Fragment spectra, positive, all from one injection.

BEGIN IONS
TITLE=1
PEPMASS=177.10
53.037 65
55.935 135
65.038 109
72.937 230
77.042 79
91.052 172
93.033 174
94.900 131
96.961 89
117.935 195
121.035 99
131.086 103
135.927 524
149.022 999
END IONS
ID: Likely inorganic or metal-containing ion. This scan alone may not settle the call. RT 7.7 min.

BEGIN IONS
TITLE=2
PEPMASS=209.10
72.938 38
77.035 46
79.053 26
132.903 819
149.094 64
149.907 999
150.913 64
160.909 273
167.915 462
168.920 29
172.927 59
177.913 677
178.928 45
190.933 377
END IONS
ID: Likely inorganic or metal-containing ion. RT 7.7 min.

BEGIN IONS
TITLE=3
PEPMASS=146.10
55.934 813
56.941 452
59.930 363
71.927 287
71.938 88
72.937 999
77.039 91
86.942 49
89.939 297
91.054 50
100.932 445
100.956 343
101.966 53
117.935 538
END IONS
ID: Likely inorganic or metal-containing ion. RT 7.7 min.

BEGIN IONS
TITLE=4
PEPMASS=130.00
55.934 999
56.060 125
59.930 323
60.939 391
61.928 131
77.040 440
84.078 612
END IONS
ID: Likely inorganic or metal-containing ion. RT 7.7 min.

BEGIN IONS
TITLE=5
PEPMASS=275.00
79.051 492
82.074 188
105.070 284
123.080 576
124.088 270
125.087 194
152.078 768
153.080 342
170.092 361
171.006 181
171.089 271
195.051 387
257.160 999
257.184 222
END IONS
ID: Not annotated. RT 7.7 min.

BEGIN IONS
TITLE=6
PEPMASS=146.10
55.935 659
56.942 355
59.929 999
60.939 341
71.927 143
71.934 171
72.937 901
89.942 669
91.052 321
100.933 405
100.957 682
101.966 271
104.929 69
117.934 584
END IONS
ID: Likely inorganic or metal-containing ion. RT 7.7 min.

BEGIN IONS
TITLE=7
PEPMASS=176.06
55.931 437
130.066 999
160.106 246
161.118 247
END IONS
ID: Likely inorganic or metal-containing ion. This scan alone may not settle the call. RT 7.7 min.

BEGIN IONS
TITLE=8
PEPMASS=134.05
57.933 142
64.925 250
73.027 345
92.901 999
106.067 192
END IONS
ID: Likely inorganic or metal-containing ion. This scan alone may not settle the call. RT 7.7 min.

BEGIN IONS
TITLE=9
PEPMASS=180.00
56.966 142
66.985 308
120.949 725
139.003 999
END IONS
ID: Likely inorganic or metal-containing ion. This scan alone may not settle the call. RT 7.7 min.

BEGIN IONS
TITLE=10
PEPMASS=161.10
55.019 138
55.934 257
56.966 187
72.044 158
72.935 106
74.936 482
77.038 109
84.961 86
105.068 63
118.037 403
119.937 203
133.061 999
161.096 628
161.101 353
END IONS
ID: Likely inorganic or metal-containing ion. This scan alone may not settle the call. RT 7.7 min.

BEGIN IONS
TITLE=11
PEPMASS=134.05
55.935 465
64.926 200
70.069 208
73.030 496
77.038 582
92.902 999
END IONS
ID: Likely inorganic or metal-containing ion. This scan alone may not settle the call. RT 7.7 min.

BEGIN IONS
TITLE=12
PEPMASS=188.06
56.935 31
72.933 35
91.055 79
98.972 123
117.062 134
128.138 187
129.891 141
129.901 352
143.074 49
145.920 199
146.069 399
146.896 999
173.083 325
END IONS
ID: Likely inorganic or metal-containing ion. This scan alone may not settle the call. RT 7.6 min.

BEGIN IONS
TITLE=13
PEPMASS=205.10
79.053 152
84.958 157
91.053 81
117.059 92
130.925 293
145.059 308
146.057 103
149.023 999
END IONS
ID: Likely inorganic or metal-containing ion. This scan alone may not settle the call. RT 7.7 min.

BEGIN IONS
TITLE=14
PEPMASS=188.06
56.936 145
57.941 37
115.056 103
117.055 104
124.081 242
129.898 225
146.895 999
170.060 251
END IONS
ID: Likely inorganic or metal-containing ion. This scan alone may not settle the call. RT 7.7 min.

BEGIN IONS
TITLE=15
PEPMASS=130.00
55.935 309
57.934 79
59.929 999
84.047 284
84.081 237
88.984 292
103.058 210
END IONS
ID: Likely inorganic or metal-containing ion. RT 7.7 min.

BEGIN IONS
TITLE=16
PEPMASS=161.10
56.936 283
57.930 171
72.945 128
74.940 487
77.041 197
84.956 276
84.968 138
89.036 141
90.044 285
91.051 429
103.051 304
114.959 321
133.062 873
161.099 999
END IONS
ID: Likely inorganic or metal-containing ion. This scan alone may not settle the call. RT 7.7 min.

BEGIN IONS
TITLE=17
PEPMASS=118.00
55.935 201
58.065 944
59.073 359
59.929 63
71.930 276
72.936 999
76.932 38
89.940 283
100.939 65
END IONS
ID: Likely inorganic or metal-containing ion. RT 7.7 min.

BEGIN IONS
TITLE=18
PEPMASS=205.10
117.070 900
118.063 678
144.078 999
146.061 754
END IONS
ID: Likely inorganic or metal-containing ion. This scan alone may not settle the call. RT 7.7 min.

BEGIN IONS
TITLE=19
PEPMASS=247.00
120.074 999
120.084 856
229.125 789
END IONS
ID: Likely inorganic or metal-containing ion. This scan alone may not settle the call. RT 7.7 min.

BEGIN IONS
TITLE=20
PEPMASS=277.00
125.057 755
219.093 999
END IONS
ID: Likely inorganic or metal-containing ion. This scan alone may not settle the call. RT 7.7 min.

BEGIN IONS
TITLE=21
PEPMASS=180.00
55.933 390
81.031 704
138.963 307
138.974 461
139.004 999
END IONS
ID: Likely inorganic or metal-containing ion. This scan alone may not settle the call. RT 7.7 min.

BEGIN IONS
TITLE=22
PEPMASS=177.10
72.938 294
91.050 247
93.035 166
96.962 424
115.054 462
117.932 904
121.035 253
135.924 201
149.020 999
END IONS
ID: Likely inorganic or metal-containing ion. This scan alone may not settle the call. RT 7.7 min.

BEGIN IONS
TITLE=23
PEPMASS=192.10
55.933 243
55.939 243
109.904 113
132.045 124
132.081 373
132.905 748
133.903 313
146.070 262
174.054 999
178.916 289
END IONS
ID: Likely inorganic or metal-containing ion. This scan alone may not settle the call. RT 7.7 min.

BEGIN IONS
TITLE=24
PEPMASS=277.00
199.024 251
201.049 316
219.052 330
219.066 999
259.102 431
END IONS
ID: Likely inorganic or metal-containing ion. This scan alone may not settle the call. RT 7.7 min.

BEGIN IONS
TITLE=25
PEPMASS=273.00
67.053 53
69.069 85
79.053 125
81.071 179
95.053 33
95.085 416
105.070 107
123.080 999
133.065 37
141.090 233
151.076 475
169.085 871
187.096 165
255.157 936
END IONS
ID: No confident match or formula. RT 7.7 min.

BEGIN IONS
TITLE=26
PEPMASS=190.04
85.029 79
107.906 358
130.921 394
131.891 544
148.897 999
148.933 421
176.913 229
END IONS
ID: Likely inorganic or metal-containing ion. RT 7.6 min.

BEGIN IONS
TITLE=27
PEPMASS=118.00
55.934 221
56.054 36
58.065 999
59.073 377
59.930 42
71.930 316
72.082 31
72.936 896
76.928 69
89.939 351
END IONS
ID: Likely inorganic or metal-containing ion. RT 7.7 min.

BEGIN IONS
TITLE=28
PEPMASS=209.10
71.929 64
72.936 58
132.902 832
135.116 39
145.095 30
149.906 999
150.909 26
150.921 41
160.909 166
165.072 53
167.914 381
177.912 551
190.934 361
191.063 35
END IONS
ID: Likely inorganic or metal-containing ion. RT 7.7 min.

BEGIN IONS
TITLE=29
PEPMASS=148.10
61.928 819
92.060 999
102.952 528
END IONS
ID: Likely inorganic or metal-containing ion. This scan alone may not settle the call. RT 7.7 min.

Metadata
Sample origin: Mus musculus
MS platform: ABI Sciex 5600 TripleTOF
Preparation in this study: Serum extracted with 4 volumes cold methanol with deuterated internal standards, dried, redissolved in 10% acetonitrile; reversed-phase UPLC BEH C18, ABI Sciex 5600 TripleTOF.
Material: serum
Genotype: Ahr heterozygous (Ahr+/-)
Treatment: none (chow diet)
Sample: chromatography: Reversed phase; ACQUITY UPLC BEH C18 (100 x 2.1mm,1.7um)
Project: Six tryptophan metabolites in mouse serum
